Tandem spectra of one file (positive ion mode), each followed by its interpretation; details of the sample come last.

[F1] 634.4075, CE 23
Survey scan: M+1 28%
184.0733 100 C5H15NO4P+
634.4065 44 C32H61NO9P+ (precursor)
Result: Tentative composition C32H61NO9P+. Likely class: Glycerophospholipids. This scan alone may not settle the call. RT = 288 s

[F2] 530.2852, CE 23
62.8862 5
120.9663 13
144.0250 4
152.1479 5
164.0083 69 C2H8NNaO4P+
202.0890 9
301.0736 5
367.2850 17 C22H39O4+
389.2691 24
389.3045 28
404.9854 6
441.2367 13 C21H39NaO6P+ (loss of C3H7NO2)
487.2427 100 C22H41NaO8P+ (loss of C2H5N)
530.2855 92 C24H46NNaO8P+ (precursor)
Result: C24H46NNaO8P+; most likely C24H46NO8P as [M+Na]+. No structure assigned. Likely class: Glycerophospholipids. The spectrum may be mixed. RT = 288 s

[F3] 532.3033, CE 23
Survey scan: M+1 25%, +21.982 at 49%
63.0056 35
63.0113 36 C4HN+•
88.9780 43
103.0392 42 C4H7O3+
111.0396 38
122.9288 39
202.0890 74
391.2851 100 C24H39O4+
Result: Tentative composition C26H47NO8P+. RT = 289 s

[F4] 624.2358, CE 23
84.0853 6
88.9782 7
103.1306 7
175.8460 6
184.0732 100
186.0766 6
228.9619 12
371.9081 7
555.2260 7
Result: Formula candidates: C33H39NO9P+, score 0.20. The spectrum may be mixed. RT = 289 s

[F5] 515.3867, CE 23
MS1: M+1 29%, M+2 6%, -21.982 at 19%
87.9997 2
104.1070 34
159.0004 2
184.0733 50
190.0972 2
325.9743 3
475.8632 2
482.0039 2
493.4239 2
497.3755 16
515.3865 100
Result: Mass differences fit H2O to 497.3755. RT = 290 s

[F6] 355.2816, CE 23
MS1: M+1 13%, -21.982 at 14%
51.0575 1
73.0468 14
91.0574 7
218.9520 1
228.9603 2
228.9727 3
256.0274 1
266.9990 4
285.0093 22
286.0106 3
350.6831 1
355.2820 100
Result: Reads as siloxane background ion. RT = 290 s

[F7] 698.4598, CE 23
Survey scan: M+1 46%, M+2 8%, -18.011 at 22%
87.8749 2
184.0733 100 C5H15NO4P+
194.8800 3
228.9673 5
261.9054 3
295.1033 5
341.1230 5 C16H21O8+
354.1310 3
369.1228 3
448.4994 2
515.3686 4
537.3450 6
621.4371 4
639.3643 4
644.4581 3
649.4307 5
664.4537 39
688.5217 3
Result: Tentative composition C34H69NO11P+. This ion alone may not settle the call. RT = 290 s

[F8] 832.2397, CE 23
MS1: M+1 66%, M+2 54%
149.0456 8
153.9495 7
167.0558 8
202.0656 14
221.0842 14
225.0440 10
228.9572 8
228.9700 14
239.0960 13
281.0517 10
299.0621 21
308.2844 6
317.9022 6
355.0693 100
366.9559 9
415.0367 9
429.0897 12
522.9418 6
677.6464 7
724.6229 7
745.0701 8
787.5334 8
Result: Reads as siloxane background ion. This scan alone may not settle the call. RT = 291 s

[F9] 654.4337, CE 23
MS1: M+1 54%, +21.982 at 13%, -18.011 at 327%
89.0038 5
184.0732 100 C5H15NO4P+
228.9682 9
264.8389 4
589.9438 5
625.6429 5
654.4338 32 C32H65NO10P+ (precursor)
Result: Tentative composition C32H65NO10P+. This ion alone may not settle the call. RT = 291 s

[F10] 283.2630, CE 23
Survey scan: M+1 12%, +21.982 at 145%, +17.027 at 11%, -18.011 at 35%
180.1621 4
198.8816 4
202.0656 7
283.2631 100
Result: Tentative composition C18H35O2+. RT = 292 s

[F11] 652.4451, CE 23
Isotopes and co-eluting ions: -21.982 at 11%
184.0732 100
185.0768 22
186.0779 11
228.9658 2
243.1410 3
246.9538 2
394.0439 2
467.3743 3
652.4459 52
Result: Probably PS O-27:1, C33H64NO9P, as [M+H]+. The selected precursor is its M+2 isotope peak. RT = 293 s

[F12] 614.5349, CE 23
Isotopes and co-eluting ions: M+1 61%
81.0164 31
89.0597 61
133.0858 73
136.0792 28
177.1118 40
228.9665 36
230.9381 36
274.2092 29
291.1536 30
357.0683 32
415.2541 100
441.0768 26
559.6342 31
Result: The ion is C36H72NO6+. This scan alone may not settle the call. Some main peaks are unassigned, so the spectrum may be mixed. RT = 293 s

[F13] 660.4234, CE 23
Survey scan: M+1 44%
89.0600 5
133.0862 3
184.0732 100 C5H15NO4P+
228.9690 5
303.1805 2
499.2952 2
545.6885 2
660.4225 38 C34H63NO9P+ (precursor)
Result: Tentatively the lipid PS O-28:3 (C34H62NO9P, [M+H]+). This scan alone may not settle the call. RT = 294 s

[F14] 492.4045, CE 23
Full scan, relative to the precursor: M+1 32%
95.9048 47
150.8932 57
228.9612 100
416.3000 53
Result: Tentative composition C30H54NO4+. Some main peaks are unassigned, so the spectrum may be mixed. RT = 295 s

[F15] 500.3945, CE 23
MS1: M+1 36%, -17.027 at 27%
89.9260 3
145.9322 3
228.9621 3
236.1501 6 C10H22NO5+
344.7168 3
434.9956 3
482.3852 16 C28H52NO5+ (loss of H2O)
500.3942 100 C28H54NO6+ (precursor)
Result: Tentative composition C28H54NO6+. RT = 295 s

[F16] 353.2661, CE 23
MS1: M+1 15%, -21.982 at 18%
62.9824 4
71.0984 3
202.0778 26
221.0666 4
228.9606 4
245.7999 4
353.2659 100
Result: Tentative composition C19H38NaO4+. This ion alone may not settle the call. RT = 297 s

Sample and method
Sample origin: Homo sapiens
Mass spectrometer: Thermo Orbitrap Exploris 240
Study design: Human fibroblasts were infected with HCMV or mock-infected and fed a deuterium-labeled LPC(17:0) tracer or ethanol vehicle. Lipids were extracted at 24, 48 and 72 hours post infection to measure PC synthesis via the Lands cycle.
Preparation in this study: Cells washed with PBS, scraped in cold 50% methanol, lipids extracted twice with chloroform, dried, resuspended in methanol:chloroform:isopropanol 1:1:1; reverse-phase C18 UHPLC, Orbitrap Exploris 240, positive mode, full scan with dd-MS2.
Treatment: mock infection
Time: 48 hours post infection
Material: cultured fibroblast cells
Strain: HFF-hTERT fibroblasts
Project: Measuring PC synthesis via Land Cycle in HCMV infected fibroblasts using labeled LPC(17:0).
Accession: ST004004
